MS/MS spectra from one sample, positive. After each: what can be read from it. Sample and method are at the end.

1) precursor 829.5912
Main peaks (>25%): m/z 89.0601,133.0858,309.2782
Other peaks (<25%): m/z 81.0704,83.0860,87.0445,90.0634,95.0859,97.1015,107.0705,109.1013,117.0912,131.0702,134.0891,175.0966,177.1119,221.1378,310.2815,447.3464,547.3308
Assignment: Low-mass fragments fit 89.0601 C4H9O2+, 87.0445 C4H7O2+. Commonly read as 89.0601 (polyethylene glycol unit), though other structures fit. Retention time: 5.4 min.

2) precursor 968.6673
Main peaks (>25%): m/z 85.1017 [C6H13+],89.0602 [C4H9O2+],125.0000,133.0860,309.2791 [C20H37O2+]
Other peaks (<25%): m/z 81.0708 [C6H9+],83.0868,87.0453,117.0924,141.1646 [C10H21+],169.0280,177.1141,257.0812 [C15H13O4+],288.0884,310.2860,535.2884,744.1779,874.6315,951.6545,952.6547
Assignment: C46H98NO19+; most likely C46H94O19 as [M+NH4]+. No structure assigned. (p = 0.77). Retention time: 7.5 min.
Candidates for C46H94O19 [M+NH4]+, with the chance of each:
- CCCCCCCCCCOCCOCCOCCOCCOCCOCCOCCOCCOCCOCCOCCOCCOCCOCCOCCOCCOCCOCCO: 0.30
- none of these: 0.70

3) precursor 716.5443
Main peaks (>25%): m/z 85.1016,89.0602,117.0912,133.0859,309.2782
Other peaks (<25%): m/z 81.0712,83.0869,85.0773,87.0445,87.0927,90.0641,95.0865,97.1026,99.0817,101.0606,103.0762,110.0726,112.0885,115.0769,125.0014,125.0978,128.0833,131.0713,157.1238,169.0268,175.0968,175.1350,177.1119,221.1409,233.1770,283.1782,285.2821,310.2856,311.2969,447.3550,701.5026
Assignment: Low-mass fragments fit 117.0912 C6H13O2+, 89.0602 C4H9O2+, 87.0445 C4H7O2+, 85.1016 C6H13+. Commonly read as 89.0602 (polyethylene glycol unit), though other structures fit. Retention time: 6.8 min.

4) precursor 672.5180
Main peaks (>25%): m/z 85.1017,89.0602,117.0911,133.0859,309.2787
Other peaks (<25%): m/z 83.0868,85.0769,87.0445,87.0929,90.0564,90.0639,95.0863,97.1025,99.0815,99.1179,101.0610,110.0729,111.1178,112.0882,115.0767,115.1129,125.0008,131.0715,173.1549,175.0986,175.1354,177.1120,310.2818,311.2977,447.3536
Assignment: Low-mass fragments fit 117.0911 C6H13O2+, 89.0602 C4H9O2+, 87.0445 C4H7O2+, 85.1017 C6H13+. Commonly read as 89.0602 (polyethylene glycol unit), though other structures fit. Retention time: 6.8 min.

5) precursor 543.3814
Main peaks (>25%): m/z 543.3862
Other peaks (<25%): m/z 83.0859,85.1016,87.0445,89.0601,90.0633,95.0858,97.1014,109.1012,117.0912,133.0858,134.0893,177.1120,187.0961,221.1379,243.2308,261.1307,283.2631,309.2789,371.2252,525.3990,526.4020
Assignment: Low-mass fragments fit 117.0912 C6H13O2+, 97.1014 C7H13+, 89.0601 C4H9O2+, 87.0445 C4H7O2+, 85.1016 C6H13+. Commonly read as 89.0601 (polyethylene glycol unit), though other structures fit. Retention time: 5.5 min.

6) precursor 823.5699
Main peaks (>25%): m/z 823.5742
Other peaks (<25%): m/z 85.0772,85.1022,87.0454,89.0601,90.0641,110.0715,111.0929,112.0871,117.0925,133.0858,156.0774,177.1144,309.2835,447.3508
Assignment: Best ion formula, uncertain: C41H84NaO14+. This ion alone may not settle the call. Retention time: 5.9 min.

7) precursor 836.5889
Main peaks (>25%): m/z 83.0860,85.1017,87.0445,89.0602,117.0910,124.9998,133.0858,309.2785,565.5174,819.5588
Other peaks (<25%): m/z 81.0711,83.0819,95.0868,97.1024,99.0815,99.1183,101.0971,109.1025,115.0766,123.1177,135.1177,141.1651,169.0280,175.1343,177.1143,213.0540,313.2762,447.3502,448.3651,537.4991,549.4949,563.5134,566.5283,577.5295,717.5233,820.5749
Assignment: Low-mass fragments fit 135.1177 C10H15+, 123.1177 C9H15+, 89.0602 C4H9O2+, 87.0445 C4H7O2+, 85.1017 C6H13+, 83.0860 C6H11+. Commonly read as 89.0602 (polyethylene glycol unit), though other structures fit. Retention time: 7.6 min.

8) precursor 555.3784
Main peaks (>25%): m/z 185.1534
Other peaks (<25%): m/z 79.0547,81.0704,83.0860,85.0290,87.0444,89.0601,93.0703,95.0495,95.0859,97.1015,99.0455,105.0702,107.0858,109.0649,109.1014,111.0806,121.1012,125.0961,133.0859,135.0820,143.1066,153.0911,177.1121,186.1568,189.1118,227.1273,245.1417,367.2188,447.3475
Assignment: Low-mass fragments fit 125.0961 C8H13O+, 109.1014 C8H13+, 107.0858 C8H11+, 97.1015 C7H13+, 95.0859 C7H11+, 89.0601 C4H9O2+, 83.0860 C6H11+. Commonly read as 89.0601 (polyethylene glycol unit), though other structures fit. Retention time: 5.0 min.

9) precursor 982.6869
Main peaks (>25%): m/z 89.0601 [C4H9O2+],133.0858
Other peaks (<25%): m/z 83.0860,85.1016 [C6H13+],87.0445 [C4H7O2+],90.0634,97.1016,99.1172,107.0705,117.0911 [C6H13O2+],131.0702 [C6H11O3+],134.0890,155.1792,161.1169,175.0964,177.1119,221.1380,243.2315 [C15H31O2+],287.2574,309.2781,447.3459,982.6871 [precursor]
Assignment: C47H100NO19+; most likely C47H96O19 as [M+NH4]+. No structure assigned. (p = 0.88). Retention time: 5.3 min.
Candidates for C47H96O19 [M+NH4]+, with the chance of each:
- CCCCCCCCCCCOCCOCCOCCOCCOCCOCCOCCOCCOCCOCCOCCOCCOCCOCCOCCOCCOCCOCCO: 0.44
- none of these: 0.56

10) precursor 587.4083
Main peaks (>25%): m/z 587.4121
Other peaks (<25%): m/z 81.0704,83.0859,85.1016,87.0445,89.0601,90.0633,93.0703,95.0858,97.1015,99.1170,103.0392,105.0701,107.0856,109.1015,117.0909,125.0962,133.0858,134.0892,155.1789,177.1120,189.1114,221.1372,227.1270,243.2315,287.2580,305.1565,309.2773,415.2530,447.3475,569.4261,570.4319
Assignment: Low-mass fragments fit 125.0962 C8H13O+, 105.0701 C8H9+, 97.1015 C7H13+, 89.0601 C4H9O2+, 87.0445 C4H7O2+, 85.1016 C6H13+. Commonly read as 89.0601 (polyethylene glycol unit), though other structures fit. Retention time: 5.5 min.

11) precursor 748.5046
Main peaks (>25%): m/z 185.1534 [C11H21O2+]
Other peaks (<25%): m/z 87.0445,89.0602 [C4H9O2+],133.0859,177.1119,186.1568,437.1928
Assignment: Tentatively CCCCCCCCC(=O)OCCOCCOCCOCCOCCOCCOCCOCCOCCOCCOCCOCCOCCO (C35H70O15, [M+NH4]+). (p = 0.64). Retention time: 4.9 min.
Candidates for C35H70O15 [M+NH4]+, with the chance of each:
- CCCCCCCCC(=O)OCCOCCOCCOCCOCCOCCOCCOCCOCCOCCOCCOCCOCCO: 0.64
- none of these: 0.36

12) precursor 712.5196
Main peaks (>25%): m/z 185.1533 [C11H21O2+],283.2627 [C18H35O2+]
Other peaks (<25%): m/z 89.0601 [C4H9O2+],133.0858,171.1377 [C10H19O2+],186.1567,199.1689 [C12H23O2+],712.5204 [precursor]
Assignment: [M+NH4]+ of C36H70O12; a weak lead is CCCCCCCCC(=O)OCCOCCOCCOCCOCCOCCOCCOCCOCCOC(=O)CCCCCCCC or something close to it. (p = 0.52). Retention time: 5.8 min.
Candidates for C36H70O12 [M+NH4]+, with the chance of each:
- CCCCCCCCC(=O)OCCOCCOCCOCCOCCOCCOCCOCCOCCOC(=O)CCCCCCCC: 0.39
- CCCCCCCCCC(=O)OCCOCCOCCOCCOCCOCCOCCOCCOCCOC(=O)CCCCCCC: 0.09
- none of these: 0.52

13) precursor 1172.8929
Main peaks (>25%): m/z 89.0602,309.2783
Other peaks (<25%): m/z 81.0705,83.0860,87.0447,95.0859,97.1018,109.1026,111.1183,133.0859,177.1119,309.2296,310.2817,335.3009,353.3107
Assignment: Low-mass fragments fit 89.0602 C4H9O2+, 83.0860 C6H11+. Commonly read as 89.0602 (polyethylene glycol unit), though other structures fit. Retention time: 7.0 min.

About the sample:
Source given for the study: environmental samples
Instrument: Q Exactive
Study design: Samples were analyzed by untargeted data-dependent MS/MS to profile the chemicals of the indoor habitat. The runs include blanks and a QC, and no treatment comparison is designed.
Extract: 50% ethanol swab
Setting: roommates apartment
Material: surface swab
Title: MS Human Habitat Group 4
Keywords: Room, floor, furniture, environment
